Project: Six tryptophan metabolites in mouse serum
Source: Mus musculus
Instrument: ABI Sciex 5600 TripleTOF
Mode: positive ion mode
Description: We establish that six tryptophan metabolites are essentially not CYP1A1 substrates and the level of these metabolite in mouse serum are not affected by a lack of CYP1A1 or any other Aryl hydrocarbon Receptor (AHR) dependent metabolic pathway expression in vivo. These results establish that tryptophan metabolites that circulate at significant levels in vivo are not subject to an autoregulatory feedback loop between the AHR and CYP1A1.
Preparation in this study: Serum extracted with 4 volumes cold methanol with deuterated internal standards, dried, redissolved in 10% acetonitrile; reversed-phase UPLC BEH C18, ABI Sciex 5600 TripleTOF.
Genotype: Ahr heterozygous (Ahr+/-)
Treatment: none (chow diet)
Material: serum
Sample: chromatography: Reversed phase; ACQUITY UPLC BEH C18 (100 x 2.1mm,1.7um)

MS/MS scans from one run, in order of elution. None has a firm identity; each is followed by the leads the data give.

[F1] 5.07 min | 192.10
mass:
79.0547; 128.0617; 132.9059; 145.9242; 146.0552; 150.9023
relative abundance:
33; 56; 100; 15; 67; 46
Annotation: Reads as inorganic or metal-containing ion. This scan alone may not settle the call. Estimated probability 0.78.

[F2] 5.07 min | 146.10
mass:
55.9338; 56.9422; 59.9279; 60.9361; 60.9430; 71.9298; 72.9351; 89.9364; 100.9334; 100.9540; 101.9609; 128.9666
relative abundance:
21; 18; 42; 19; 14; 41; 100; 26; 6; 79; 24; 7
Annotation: Reads as inorganic or metal-containing ion. Estimated probability 0.80.

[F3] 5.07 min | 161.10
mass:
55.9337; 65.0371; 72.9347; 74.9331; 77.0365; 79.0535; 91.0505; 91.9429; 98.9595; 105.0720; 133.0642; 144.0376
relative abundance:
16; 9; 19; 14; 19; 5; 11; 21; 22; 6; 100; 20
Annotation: Reads as inorganic or metal-containing ion. This scan alone may not settle the call. Estimated probability 0.78.

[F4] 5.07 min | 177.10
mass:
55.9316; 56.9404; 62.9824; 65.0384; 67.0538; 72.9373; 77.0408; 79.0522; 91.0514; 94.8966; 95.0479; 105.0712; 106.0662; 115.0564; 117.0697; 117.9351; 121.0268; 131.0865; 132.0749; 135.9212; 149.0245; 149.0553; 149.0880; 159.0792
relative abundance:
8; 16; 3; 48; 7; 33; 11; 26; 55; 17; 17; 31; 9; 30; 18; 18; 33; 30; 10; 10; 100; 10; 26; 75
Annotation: Low-mass fragments fit 67.0538 C5H7+, 65.0384 C5H5+.

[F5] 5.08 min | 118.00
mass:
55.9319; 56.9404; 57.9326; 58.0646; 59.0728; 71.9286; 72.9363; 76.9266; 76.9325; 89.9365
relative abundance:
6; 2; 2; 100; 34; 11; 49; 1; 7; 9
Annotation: Reads as inorganic or metal-containing ion. This scan alone may not settle the call. Estimated probability 0.78.

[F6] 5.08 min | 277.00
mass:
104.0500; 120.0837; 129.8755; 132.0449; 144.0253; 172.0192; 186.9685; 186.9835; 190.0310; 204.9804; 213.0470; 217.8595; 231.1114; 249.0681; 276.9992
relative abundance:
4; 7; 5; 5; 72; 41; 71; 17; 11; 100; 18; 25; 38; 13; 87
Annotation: Reads as inorganic or metal-containing ion. This scan alone may not settle the call. Estimated probability 0.78.

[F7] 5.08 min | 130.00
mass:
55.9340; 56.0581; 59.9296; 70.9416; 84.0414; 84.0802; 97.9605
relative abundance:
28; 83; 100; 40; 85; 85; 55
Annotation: Reads as inorganic or metal-containing ion. This scan alone may not settle the call. Estimated probability 0.78.

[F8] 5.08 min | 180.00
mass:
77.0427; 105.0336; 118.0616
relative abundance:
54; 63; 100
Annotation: Reads as inorganic or metal-containing ion. This scan alone may not settle the call. Estimated probability 0.78.

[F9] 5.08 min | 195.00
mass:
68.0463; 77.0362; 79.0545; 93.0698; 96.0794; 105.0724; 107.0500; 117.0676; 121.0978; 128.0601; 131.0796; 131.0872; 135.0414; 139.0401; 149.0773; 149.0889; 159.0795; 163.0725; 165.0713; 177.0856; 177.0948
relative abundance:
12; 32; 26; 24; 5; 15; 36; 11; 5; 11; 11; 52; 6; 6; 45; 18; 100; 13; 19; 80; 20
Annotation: No annotation.

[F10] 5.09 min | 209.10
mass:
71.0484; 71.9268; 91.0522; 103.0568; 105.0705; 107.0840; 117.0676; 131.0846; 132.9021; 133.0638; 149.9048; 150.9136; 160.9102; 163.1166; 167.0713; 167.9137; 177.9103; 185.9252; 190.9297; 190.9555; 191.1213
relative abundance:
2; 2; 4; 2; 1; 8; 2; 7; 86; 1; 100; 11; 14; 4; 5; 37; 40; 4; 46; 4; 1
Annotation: Reads as inorganic or metal-containing ion. Estimated probability 0.80. The spectrum may be mixed.

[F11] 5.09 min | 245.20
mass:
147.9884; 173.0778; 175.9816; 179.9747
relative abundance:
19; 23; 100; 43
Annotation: Reads as inorganic or metal-containing ion. This scan alone may not settle the call. Estimated probability 0.78.

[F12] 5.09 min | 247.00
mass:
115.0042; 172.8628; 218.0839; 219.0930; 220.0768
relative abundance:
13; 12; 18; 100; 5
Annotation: Reads as inorganic or metal-containing ion. This scan alone may not settle the call. Estimated probability 0.78.

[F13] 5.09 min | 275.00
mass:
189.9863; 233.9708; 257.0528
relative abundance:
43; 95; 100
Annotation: Reads as inorganic or metal-containing ion. This scan alone may not settle the call. Estimated probability 0.78.

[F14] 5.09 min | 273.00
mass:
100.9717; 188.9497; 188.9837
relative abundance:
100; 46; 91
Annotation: Reads as inorganic or metal-containing ion. This scan alone may not settle the call. Estimated probability 0.78.

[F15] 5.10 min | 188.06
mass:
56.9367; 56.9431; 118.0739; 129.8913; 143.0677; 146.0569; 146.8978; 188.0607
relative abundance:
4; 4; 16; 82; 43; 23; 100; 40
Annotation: Reads as inorganic or metal-containing ion. This scan alone may not settle the call. Estimated probability 0.78.

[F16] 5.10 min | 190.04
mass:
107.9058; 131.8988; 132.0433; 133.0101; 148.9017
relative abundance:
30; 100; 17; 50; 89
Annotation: Reads as inorganic or metal-containing ion. This scan alone may not settle the call. Estimated probability 0.78.

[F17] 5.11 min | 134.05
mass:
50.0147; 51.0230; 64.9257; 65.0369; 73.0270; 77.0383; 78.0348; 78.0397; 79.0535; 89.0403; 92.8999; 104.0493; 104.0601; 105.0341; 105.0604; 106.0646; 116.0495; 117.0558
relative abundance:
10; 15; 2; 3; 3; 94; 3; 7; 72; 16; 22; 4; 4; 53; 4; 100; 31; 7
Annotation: Reads as inorganic or metal-containing ion. This scan alone may not settle the call. Estimated probability 0.78.

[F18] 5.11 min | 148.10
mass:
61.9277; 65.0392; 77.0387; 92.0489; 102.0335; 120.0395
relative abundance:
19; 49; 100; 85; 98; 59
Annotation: Reads as inorganic or metal-containing ion. This scan alone may not settle the call. Estimated probability 0.78.

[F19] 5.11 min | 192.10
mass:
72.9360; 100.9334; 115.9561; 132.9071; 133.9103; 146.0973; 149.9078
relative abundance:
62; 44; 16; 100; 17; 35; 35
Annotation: Reads as inorganic or metal-containing ion. This scan alone may not settle the call. Estimated probability 0.78.
